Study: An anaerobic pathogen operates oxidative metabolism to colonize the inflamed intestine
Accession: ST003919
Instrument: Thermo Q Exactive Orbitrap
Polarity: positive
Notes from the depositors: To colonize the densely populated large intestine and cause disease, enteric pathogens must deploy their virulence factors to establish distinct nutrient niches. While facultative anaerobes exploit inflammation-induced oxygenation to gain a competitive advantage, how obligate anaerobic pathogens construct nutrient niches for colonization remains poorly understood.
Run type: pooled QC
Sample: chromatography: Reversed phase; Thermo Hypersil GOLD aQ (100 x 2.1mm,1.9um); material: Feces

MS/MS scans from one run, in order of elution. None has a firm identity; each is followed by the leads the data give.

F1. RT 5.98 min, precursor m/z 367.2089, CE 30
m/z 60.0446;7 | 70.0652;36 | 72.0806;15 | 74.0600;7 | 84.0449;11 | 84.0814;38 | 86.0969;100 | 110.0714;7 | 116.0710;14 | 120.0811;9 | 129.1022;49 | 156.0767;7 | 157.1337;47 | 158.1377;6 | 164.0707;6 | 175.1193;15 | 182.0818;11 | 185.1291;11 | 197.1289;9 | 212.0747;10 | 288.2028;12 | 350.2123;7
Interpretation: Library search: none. Formula candidates: C16H27N6O4+ (score 0.24, explains 93%). Fragments with one fitting formula: 157.1337 C8H17N2O+, 156.0767 C6H10N3O2+, 129.1022 C6H13N2O+, 120.0811 C8H10N+, 116.0710 C5H10NO2+, 110.0714 C5H8N3+, 86.0969 C5H12N+, 84.0814 C5H10N+, 84.0449 C4H6NO+, 74.0600 C3H8NO+, 72.0806 C4H10N+, 70.0652 C4H8N+, 60.0446 C2H6NO+. Commonly read as 86.0969 (leucine or isoleucine immonium), 84.0814 (lysine or pipecolate immonium), 70.0652 (proline immonium), though other structures fit. The spectrum may be mixed.

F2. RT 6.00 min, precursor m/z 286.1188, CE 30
m/z 70.0652;25 [C4H8N+] | 72.0807;9 [C4H10N+] | 84.0811;8 [C5H10N+] | 86.0969;31 | 116.0706;100 [C5H10NO2+] | 129.1020;7 | 143.1180;26 | 171.1129;7 | 183.1126;9 | 187.1441;6 | 195.0916;7 [C13H11N2+ loss of C2H5NO3] | 195.1131;6 | 197.0708;23 [C12H9N2O+ loss of C3H7NO2] | 208.0748;5 [C14H10NO+ loss of CH6N2O2] | 212.1180;9 [C13H14N3+ loss of C2H2O3] | 213.1028;9 [C13H13N2O+ loss of C2H3NO2] | 240.1125;48 [C14H14N3O+ loss of CH2O2] | 240.1353;13 | 241.1170;6 | 251.0814;18 [C15H11N2O2+ loss of H2O + NH3] | 269.0912;27 | 286.1187;65 [precursor]
Interpretation: Tentative composition C15H16N3O3+. Estimated probability 0.65. The spectrum may be mixed.

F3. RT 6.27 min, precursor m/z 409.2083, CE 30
m/z 60.0447;5 [C2H6NO+] | 70.0652;22 [C4H8N+] | 72.0810;12 [C4H10N+] | 84.0815;19 [C5H10N+] | 86.0969;100 [C5H12N+] | 87.0556;9 [C3H7N2O+] | 110.0711;8 [C5H8N3+] | 116.0707;6 [C5H10NO2+] | 120.0808;9 [C8H10N+] | 129.1024;10 [C6H13N2O+] | 130.0868;7 [C6H12NO2+] | 136.0762;12 [C8H10NO+] | 138.0914;4 [C8H12NO+] | 143.1179;26 [C7H15N2O+] | 155.1181;11 [C8H15N2O+] | 171.1127;7 [C8H15N2O2+] | 182.0820;5 [C9H12NO3+] | 183.1133;13 [C9H15N2O2+] | 200.1394;54 [C9H18N3O2+] | 228.1349;24 [C10H18N3O3+] | 283.1670;5 | 409.2076;20 [precursor]
Interpretation: Tentatively Asn-Ile-Tyr, CCC(C)C(NC(=O)C(N)CC(N)=O)C(=O)NC(Cc1ccc(O)cc1)C(=O)O or a related isomer (C19H28N4O6, [M+H]+). Class: Polypeptides. Estimated probability 0.52. The spectrum may be mixed.
Ranked candidates for C19H28N4O6 [M+H]+: Asn-Ile-Tyr, CCC(C)C(NC(=O)C(N)CC(N)=O)C(=O)NC(Cc1ccc(O)cc1)C(=O)O, p=17%; Asn-Leu-Tyr, CC(C)CC(NC(=O)C(N)CC(N)=O)C(=O)NC(Cc1ccc(O)cc1)C(=O)O, p=4%; Ile-Asn-Tyr, CCC(C)C(N)C(=O)NC(CC(N)=O)C(=O)NC(Cc1ccc(O)cc1)C(=O)O, p=4%; none of these, p=75%

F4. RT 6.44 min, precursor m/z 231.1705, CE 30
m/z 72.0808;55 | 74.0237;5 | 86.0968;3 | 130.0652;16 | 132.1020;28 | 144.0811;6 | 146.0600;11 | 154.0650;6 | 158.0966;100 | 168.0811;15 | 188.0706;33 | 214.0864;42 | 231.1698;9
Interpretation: Ion C11H23N2O3+, likely [M+H]+ of C11H22N2O3; structure open. Much of the strong signal is not assigned to this ion. The spectrum may be mixed.

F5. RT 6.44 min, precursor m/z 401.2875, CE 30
m/z 70.0652;43 [C4H8N+] | 72.0808;18 [C4H10N+] | 84.0814;7 [C5H10N+] | 86.0969;100 [C5H12N+] | 112.0870;5 [C5H10N3+] | 116.0706;71 [C5H10NO2+] | 145.0609;5 [C5H9N2O3+] | 159.1132;10 [C7H15N2O2+] | 173.0560;9 [C6H9N2O4+] | 183.1492;5 [C10H19N2O+] | 185.1650;5 [C10H21N2O+] | 187.1080;11 [C8H15N2O3+] | 213.1596;4 [C11H21N2O2+] | 215.1384;6 [C10H19N2O3+] | 225.1708;10 [C11H21N4O+] | 229.1548;20 [C11H21N2O3+] | 241.1180;6 [C11H17N2O4+] | 258.1448;20 [C11H20N3O4+] | 286.1398;27 | 286.1764;8 [C13H24N3O4+] | 288.2034;8 [C12H26N5O3+] | 401.2871;85 [precursor]
Interpretation: Tentatively isoleucylleucylarginine, CCC(C)C(N)C(=O)NC(CC(C)C)C(=O)NC(CCCN=C(N)N)C(=O)O or a related isomer (C18H36N6O4, [M+H]+). The call may need more than this one scan. Estimated probability 0.59. The spectrum may be mixed.

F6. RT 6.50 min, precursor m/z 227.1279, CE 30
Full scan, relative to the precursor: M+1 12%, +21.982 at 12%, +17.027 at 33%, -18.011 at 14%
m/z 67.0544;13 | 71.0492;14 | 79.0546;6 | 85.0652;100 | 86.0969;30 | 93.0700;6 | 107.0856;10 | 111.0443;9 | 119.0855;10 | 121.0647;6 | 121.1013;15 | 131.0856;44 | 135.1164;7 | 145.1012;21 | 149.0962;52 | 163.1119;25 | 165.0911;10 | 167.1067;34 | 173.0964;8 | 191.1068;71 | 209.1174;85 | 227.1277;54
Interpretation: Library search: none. No formula scored well. Mass differences fit H2O to 209.1174, 2 H2O to 191.1068, C2H4O2 to 167.1067, CH2O2 + H2O to 163.1119. Fragments with one fitting formula: 163.1119 C11H15O+, 149.0962 C10H13O+, 135.1164 C10H15+, 121.1013 C9H13+, 121.0647 C8H9O+, 119.0855 C9H11+, 111.0443 C6H7O2+, 107.0856 C8H11+, 93.0700 C7H9+, 86.0969 C5H12N+, 85.0652 C5H9O+, 79.0546 C6H7+, 71.0492 C4H7O+, 67.0544 C5H7+. Commonly read as 86.0969 (leucine or isoleucine immonium), though other structures fit.

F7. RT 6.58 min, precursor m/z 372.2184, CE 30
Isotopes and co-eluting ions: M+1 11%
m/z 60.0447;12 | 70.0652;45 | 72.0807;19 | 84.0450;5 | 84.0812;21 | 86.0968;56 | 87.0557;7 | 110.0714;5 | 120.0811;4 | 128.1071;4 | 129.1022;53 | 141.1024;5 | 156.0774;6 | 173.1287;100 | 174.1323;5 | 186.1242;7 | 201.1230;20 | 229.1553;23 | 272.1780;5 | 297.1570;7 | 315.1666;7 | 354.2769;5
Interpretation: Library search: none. No formula scored well. Fragments with one fitting formula: 141.1024 C7H13N2O+, 129.1022 C6H13N2O+, 87.0557 C3H7N2O+, 86.0968 C5H12N+, 84.0812 C5H10N+, 72.0807 C4H10N+, 70.0652 C4H8N+, 60.0447 C2H6NO+. Commonly read as 86.0968 (leucine or isoleucine immonium), 84.0812 (lysine or pipecolate immonium), 70.0652 (proline immonium), though other structures fit.

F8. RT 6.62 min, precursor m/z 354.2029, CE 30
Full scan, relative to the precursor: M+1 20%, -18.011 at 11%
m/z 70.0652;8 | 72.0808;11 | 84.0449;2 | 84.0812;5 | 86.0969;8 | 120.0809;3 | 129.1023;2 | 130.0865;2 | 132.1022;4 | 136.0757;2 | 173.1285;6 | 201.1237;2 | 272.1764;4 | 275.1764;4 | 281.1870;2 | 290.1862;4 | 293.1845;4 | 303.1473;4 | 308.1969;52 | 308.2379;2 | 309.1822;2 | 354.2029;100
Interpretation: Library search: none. Formula candidates: C17H28N3O5+ (score 0.73, explains 92%). The first would be C17H27N3O5 as [M+H]+. Under C17H28N3O5+: assigned ions: 308.1969 C16H26N3O3+, 290.1862 C16H24N3O2+, 275.1764 C16H23N2O2+, 272.1764 C16H22N3O+, 173.1285 C8H17N2O2+, 136.0757 C8H10NO+, 132.1022 C6H14NO2+, 120.0809 C8H10N+, 86.0969 C5H12N+, 84.0812 C5H10N+, 72.0808 C4H10N+, 70.0652 C4H8N+. Mass differences fit CH2O2 to 308.1969.

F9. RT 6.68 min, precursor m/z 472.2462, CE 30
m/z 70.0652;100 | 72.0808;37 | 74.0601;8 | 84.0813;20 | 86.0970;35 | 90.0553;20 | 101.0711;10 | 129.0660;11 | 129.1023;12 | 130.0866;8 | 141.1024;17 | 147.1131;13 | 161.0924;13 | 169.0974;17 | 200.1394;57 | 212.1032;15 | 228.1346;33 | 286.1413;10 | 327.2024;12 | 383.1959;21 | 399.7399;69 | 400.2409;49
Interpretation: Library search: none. No formula scored well. Fragments with one fitting formula: 169.0974 C8H13N2O2+, 161.0924 C6H13N2O3+, 147.1131 C6H15N2O2+, 141.1024 C7H13N2O+, 130.0866 C6H12NO2+, 129.1023 C6H13N2O+, 129.0660 C5H9N2O2+, 101.0711 C4H9N2O+, 90.0553 C3H8NO2+, 86.0970 C5H12N+, 84.0813 C5H10N+, 74.0601 C3H8NO+, 72.0808 C4H10N+, 70.0652 C4H8N+. Commonly read as 86.0970 (leucine or isoleucine immonium), 84.0813 (lysine or pipecolate immonium), 70.0652 (proline immonium), though other structures fit. The spectrum may be mixed.

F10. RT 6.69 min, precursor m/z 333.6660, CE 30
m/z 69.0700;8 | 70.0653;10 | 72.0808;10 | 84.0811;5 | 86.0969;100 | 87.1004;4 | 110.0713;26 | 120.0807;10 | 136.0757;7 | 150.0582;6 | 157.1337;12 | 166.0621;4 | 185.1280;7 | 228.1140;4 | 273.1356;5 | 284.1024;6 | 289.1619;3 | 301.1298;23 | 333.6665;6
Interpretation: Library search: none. No formula scored well. Fragments with one fitting formula: 120.0807 C8H10N+, 110.0713 C5H8N3+, 86.0969 C5H12N+, 84.0811 C5H10N+, 72.0808 C4H10N+, 70.0653 C4H8N+, 69.0700 C5H9+. Commonly read as 110.0713 (histidine immonium), 86.0969 (leucine or isoleucine immonium), though other structures fit.

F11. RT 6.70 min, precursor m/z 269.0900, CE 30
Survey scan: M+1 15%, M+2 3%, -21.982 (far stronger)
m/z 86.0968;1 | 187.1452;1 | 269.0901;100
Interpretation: Composition C13H14N2NaO3+; not identified further. This ion alone may not settle the call.

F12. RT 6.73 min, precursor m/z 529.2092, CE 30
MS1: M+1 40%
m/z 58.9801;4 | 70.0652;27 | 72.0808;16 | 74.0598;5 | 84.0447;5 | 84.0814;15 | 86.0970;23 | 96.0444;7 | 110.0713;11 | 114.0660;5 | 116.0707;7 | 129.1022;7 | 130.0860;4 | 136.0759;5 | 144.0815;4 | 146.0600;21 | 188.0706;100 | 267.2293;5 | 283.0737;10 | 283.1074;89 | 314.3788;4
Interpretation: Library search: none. No formula scored well. Fragments with one fitting formula: 129.1022 C6H13N2O+, 116.0707 C5H10NO2+, 110.0713 C5H8N3+, 96.0444 C5H6NO+, 86.0970 C5H12N+, 84.0814 C5H10N+, 72.0808 C4H10N+, 70.0652 C4H8N+. Commonly read as 86.0970 (leucine or isoleucine immonium), 70.0652 (proline immonium), though other structures fit.

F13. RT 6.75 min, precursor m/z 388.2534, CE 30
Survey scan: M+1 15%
m/z 70.0653;7 | 72.0808;42 | 73.0841;10 | 84.0810;5 | 86.0970;14 | 89.0601;100 [C4H9O2+] | 116.0700;5 | 133.0860;68 [C6H13O3+] | 143.1180;15 | 144.1218;7 | 171.1131;14 | 172.1171;10 | 177.1125;33 [C8H17O4+] | 208.1370;6 | 217.1548;19 | 218.1590;18 | 221.1382;5 | 271.1846;12 | 283.1740;6 | 327.2018;6 [C14H31O8+ loss of C2H7NO] | 344.1317;8 | 371.2279;96 [C16H35O9+ loss of NH3]
Interpretation: Composition C16H38NO9+; not identified further. Class: Organooxygen compounds. This scan alone may not settle the call. Estimated probability 0.97.

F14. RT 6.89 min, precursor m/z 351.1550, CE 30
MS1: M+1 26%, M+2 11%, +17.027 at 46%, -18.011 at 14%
m/z 70.0650;10 [C4H8N+] | 72.0807;8 [C4H10N+] | 84.0813;14 [C5H10N+] | 86.0969;32 [C5H12N+] | 116.0706;24 [C5H10NO2+] | 120.0812;7 [C8H10N+] | 129.1025;7 [C6H13N2O+] | 130.0864;4 [C6H12NO2+] | 136.0762;7 [C8H10NO+] | 173.1292;8 [C8H17N2O2+] | 174.1287;5 [C12H16N+] | 202.1223;11 [C13H16NO+] | 208.0963;5 [C11H14NO3+] | 234.1687;4 | 245.1288;9 [C14H17N2O2+] | 271.0614;5 | 277.1570;5 | 291.1350;26 [C15H19N2O4+ loss of C2H4O2] | 305.1523;7 | 309.1453;10 [C15H21N2O5+ loss of C2H2O] | 333.1462;43 | 351.1563;100 [precursor]
Interpretation: Ion C17H23N2O6+, likely [M+H]+ of C17H22N2O6; structure open. Estimated probability 0.76.

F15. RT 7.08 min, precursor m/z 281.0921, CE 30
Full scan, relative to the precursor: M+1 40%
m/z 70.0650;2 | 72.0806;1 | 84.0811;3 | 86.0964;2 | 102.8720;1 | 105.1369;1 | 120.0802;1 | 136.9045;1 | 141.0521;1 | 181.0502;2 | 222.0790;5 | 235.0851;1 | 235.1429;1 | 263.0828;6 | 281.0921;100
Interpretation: Tentative composition C16H13N2O3+.

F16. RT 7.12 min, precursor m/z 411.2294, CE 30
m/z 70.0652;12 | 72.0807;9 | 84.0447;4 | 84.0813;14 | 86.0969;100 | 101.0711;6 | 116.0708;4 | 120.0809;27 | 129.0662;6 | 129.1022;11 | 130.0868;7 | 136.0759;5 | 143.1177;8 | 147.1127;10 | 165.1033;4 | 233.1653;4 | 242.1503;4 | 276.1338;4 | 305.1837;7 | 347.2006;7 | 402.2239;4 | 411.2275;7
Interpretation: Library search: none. No formula scored well. Fragments with one fitting formula: 147.1127 C6H15N2O2+, 143.1177 C7H15N2O+, 130.0868 C6H12NO2+, 129.1022 C6H13N2O+, 129.0662 C5H9N2O2+, 120.0809 C8H10N+, 101.0711 C4H9N2O+, 86.0969 C5H12N+, 84.0813 C5H10N+, 72.0807 C4H10N+, 70.0652 C4H8N+. Commonly read as 120.0809 (phenylalanine immonium), 86.0969 (leucine or isoleucine immonium), though other structures fit.

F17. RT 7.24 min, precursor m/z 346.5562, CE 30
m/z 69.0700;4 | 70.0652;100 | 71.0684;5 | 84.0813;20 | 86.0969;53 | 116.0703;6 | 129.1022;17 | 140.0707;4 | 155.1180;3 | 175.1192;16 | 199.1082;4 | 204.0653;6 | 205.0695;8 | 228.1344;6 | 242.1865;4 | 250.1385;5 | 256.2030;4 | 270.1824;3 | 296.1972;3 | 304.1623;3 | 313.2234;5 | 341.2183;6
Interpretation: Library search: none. No formula scored well. Fragments with one fitting formula: 129.1022 C6H13N2O+, 116.0703 C5H10NO2+, 86.0969 C5H12N+, 84.0813 C5H10N+, 70.0652 C4H8N+. Commonly read as 86.0969 (leucine or isoleucine immonium), 84.0813 (lysine or pipecolate immonium), 70.0652 (proline immonium), though other structures fit. The spectrum may be mixed.

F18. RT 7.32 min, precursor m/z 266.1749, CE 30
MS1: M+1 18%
m/z 84.0811;1 [C5H10N+] | 86.0967;1 [C5H12N+] | 119.0488;1 [C8H7O+] | 120.0813;1 [C8H10N+] | 121.0601;1 | 129.1020;1 | 163.1236;1 | 170.0433;1 | 195.9482;1 | 204.1390;5 [C13H18NO+ loss of C2H6O2] | 222.1473;1 | 225.9971;1 | 266.1754;100 [precursor]
Interpretation: Tentative composition C15H24NO3+. Estimated probability 0.80.

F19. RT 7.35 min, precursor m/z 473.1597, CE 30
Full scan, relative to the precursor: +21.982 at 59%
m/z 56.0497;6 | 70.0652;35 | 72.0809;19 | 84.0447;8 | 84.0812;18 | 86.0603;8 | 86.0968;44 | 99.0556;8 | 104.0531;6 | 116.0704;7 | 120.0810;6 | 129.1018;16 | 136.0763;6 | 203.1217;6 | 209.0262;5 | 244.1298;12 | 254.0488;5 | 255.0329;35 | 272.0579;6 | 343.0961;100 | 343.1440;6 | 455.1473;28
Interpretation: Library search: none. Formula candidates: C20H29N2O9S+ (score 0.35, explains 92%). Fragments with one fitting formula: 136.0763 C8H10NO+, 129.1018 C6H13N2O+, 120.0810 C8H10N+, 116.0704 C5H10NO2+, 99.0556 C4H7N2O+, 86.0968 C5H12N+, 86.0603 C4H8NO+, 84.0812 C5H10N+, 84.0447 C4H6NO+, 72.0809 C4H10N+, 70.0652 C4H8N+, 56.0497 C3H6N+. Commonly read as 86.0968 (leucine or isoleucine immonium), 84.0812 (lysine or pipecolate immonium), 70.0652 (proline immonium), though other structures fit.

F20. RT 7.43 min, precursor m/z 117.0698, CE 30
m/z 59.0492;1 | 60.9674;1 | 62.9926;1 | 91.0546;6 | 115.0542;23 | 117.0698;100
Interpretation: Composition C9H9+; not identified further.

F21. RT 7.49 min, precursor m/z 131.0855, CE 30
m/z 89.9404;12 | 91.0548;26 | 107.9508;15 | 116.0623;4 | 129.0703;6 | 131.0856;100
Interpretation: Composition C10H11+; not identified further.

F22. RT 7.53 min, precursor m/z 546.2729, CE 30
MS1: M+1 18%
m/z 70.0652;68 [C4H8N+] | 72.0807;9 [C4H10N+] | 84.0449;6 [C4H6NO+] | 84.0811;11 [C5H10N+] | 86.0605;14 [C4H8NO+] | 86.0969;100 [C5H12N+] | 116.0705;31 [C5H10NO2+] | 127.0867;12 | 129.1021;6 | 136.0758;6 [C8H10NO+] | 155.0815;10 | 169.1330;10 | 171.0765;20 | 173.0559;5 | 173.0925;14 | 258.1453;11 | 268.1280;6 | 286.1395;24 [C18H22OS+•] | 339.2020;6 [C15H31O8+] | 367.1975;8 [C16H31O9+] | 383.1906;15 [C23H29NO2S+•] | 440.2162;16
Interpretation: Tentative composition C26H44NO9S+. The call may need more than this one scan. Estimated probability 0.78.
Ranked candidates for C26H43NO9S [M+H]+: CC(CCC(=O)NCC(=O)O)C1CCC2C3C(O)CC4CC(OS(=O)(=O)O)CCC4(C)C3CC(O)C12C, p=14%; CC(CCC(=O)NCC(=O)O)C1CCC2C3C(OS(=O)(=O)O)CC4CC(O)CCC4(C)C3CC(O)C12C, p=4%; none of these, p=82%
